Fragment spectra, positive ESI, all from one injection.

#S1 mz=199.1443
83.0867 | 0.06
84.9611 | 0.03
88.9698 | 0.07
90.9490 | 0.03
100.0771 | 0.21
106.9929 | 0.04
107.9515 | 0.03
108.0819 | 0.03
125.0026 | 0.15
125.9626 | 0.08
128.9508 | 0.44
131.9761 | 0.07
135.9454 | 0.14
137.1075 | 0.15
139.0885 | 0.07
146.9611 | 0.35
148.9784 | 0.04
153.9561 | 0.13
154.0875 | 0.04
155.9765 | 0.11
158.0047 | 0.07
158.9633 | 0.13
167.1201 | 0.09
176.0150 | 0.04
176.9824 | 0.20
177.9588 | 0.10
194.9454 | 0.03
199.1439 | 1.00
Ion formula C10H19N2O2+; adduct and structure open. This ion alone may not settle the call. Observed at 30 s.

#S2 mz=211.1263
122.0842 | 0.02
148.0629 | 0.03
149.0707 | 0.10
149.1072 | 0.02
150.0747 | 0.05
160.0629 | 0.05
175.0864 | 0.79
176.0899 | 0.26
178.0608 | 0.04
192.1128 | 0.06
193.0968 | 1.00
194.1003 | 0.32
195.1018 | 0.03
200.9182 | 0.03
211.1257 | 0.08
Likely formula C10H15N3O2 ([M+H]+, ion C10H16N3O2+). The selected precursor is its M+1 isotope peak. Observed at 36 s.

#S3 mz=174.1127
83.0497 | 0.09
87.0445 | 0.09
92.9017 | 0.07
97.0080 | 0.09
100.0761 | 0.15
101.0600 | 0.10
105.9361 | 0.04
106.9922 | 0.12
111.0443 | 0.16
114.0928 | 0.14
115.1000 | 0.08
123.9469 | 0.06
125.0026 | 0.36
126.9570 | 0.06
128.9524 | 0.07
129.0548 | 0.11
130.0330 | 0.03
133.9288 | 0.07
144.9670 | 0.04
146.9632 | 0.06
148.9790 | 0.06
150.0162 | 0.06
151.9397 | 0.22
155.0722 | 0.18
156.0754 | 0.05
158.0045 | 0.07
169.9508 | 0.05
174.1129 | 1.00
Best ion formula, uncertain: C8H16NO3+. Observed at 56 s.

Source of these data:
Species: Homo sapiens
Mass spectrometer: Q Exactive
Study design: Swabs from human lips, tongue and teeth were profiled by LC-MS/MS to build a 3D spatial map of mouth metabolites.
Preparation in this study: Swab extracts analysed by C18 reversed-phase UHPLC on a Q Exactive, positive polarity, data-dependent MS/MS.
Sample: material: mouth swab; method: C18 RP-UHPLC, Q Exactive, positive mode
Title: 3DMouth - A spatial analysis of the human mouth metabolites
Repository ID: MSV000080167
